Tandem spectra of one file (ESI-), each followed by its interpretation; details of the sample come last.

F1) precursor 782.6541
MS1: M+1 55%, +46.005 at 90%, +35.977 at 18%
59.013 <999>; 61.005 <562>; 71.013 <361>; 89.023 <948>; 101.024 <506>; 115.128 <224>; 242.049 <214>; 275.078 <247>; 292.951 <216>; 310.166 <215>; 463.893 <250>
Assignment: The ion is C46H88NO8-. This scan alone may not settle the call. RT = 12.1 min

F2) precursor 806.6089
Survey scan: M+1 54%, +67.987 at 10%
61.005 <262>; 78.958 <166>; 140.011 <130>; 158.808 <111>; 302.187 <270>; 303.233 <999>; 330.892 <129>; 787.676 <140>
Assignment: Best ion formula, uncertain: C47H85NO7P-. This scan alone may not settle the call. RT = 12.2 min

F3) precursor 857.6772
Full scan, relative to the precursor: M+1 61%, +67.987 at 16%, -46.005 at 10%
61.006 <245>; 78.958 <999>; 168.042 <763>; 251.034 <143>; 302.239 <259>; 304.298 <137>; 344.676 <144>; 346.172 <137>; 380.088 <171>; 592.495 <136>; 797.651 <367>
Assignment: Best ion formula, uncertain: C48H94N2O8P-. This scan alone may not settle the call. RT = 12.2 min

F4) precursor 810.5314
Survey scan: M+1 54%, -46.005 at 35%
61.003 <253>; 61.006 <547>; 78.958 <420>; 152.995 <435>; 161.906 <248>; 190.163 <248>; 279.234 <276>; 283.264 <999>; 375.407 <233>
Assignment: The ion is C44H77NO10P-. This scan alone may not settle the call. RT = 12.2 min

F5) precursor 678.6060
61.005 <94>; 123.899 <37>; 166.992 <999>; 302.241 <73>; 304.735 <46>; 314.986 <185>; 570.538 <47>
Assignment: Best ion formula, uncertain: C42H80NO5-. Another ion of the same compound would help confirm this. Much of the strong signal is not assigned to this ion. The spectrum may be mixed. RT = 12.2 min

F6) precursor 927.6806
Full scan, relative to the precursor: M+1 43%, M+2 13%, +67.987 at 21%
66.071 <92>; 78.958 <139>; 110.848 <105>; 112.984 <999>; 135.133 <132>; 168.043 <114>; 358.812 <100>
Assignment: Best ion formula, uncertain: C49H97N2NaO10P-. Another ion of the same compound would help confirm this. RT = 12.2 min

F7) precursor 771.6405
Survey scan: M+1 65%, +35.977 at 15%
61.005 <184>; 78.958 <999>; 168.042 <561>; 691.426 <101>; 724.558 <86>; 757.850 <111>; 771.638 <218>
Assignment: Best ion formula, uncertain: C44H88N2O6P-. This scan alone may not settle the call. RT = 12.2 min

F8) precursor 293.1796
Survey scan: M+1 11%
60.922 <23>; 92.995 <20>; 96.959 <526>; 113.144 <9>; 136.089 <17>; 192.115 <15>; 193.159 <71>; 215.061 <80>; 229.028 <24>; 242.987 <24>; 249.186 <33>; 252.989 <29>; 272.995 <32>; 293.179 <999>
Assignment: Likely formula C14H30O4S ([M-H]-, ion C14H29O4S-). RT = 12.2 min

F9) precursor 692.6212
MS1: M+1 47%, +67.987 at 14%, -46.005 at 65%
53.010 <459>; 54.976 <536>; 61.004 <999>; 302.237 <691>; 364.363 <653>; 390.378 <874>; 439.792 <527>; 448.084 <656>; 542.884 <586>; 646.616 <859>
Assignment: Best ion formula, uncertain: C43H82NO5-. Much of the strong signal is not assigned to this ion. RT = 12.3 min

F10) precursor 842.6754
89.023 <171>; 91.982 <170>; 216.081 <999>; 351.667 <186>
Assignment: Best ion formula, uncertain: C48H92NO10-. This scan alone may not settle the call. RT = 12.3 min

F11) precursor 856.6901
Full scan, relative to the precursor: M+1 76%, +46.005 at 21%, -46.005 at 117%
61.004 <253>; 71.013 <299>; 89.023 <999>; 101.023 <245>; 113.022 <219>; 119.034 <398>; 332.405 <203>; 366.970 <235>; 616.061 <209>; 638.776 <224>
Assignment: Best ion formula, uncertain: C49H94NO10-. RT = 12.4 min

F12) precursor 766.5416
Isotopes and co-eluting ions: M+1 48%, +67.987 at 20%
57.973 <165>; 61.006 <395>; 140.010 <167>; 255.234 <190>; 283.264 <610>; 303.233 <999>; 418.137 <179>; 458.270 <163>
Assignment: Fragment formulas: 458.270 C23H41NO6P-, 303.233 C20H31O2-, 255.234 C16H31O2-. Likely formula C43H78NO8P ([M-H]-, ion C43H77NO8P-). RT = 12.4 min

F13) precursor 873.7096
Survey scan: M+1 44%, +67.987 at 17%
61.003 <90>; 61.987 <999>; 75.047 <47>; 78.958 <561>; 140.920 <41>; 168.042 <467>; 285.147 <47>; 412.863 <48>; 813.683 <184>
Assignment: Best ion formula, uncertain: C49H98N2O8P-. Another ion of the same compound would help confirm this. RT = 12.5 min

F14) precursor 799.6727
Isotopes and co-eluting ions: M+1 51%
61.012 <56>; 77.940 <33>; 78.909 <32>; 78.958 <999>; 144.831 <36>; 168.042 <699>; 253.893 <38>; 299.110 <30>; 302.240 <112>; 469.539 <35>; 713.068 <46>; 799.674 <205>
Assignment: Best ion formula, uncertain: C46H92N2O6P-. RT = 12.5 min

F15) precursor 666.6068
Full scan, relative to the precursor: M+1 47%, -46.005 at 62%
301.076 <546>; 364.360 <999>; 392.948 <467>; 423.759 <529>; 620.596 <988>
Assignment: Best ion formula, uncertain: C41H80NO5-. This scan alone may not settle the call. RT = 12.5 min

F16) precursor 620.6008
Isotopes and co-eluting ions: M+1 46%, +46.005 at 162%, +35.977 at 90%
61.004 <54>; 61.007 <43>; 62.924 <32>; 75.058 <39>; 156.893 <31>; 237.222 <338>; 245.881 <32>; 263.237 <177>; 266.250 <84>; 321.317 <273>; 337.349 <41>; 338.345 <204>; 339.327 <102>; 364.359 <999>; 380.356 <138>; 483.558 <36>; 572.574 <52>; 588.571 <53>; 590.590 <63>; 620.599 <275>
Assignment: Tentatively the lipid Cer 40:1;O2 (C40H79NO3, [M-H]-). (p = 0.62). RT = 12.5 min

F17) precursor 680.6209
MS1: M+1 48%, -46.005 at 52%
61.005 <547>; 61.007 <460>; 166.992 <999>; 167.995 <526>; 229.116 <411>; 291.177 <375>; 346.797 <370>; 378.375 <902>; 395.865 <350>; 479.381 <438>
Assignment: Best ion formula, uncertain: C42H82NO5-. Much of the strong signal is not assigned to this ion. RT = 12.5 min

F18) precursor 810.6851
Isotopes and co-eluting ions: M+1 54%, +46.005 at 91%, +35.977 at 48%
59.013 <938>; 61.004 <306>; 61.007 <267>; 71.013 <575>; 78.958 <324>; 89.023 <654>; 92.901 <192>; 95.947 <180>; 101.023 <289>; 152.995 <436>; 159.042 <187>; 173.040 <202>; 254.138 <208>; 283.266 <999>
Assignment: Best ion formula, uncertain: C48H92NO8-. RT = 12.6 min

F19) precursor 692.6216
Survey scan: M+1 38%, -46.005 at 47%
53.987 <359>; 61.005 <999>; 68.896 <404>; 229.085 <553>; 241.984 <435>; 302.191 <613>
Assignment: Best ion formula, uncertain: C43H82NO5-. This scan alone may not settle the call. Much of the strong signal is not assigned to this ion. RT = 12.6 min

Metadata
Organism or sample type: Mus musculus
Mass spectrometer: Thermo Q Exactive HF-X Orbitrap
Study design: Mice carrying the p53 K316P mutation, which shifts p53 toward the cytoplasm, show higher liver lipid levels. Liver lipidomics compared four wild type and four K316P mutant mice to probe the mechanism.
Run details: method: reversed phase C18 lipidomics, positive/negative switching; material: liver; extract: water/methanol/MTBE liquid-liquid partition; genotype: wild type; strain: C57BL/6J
Data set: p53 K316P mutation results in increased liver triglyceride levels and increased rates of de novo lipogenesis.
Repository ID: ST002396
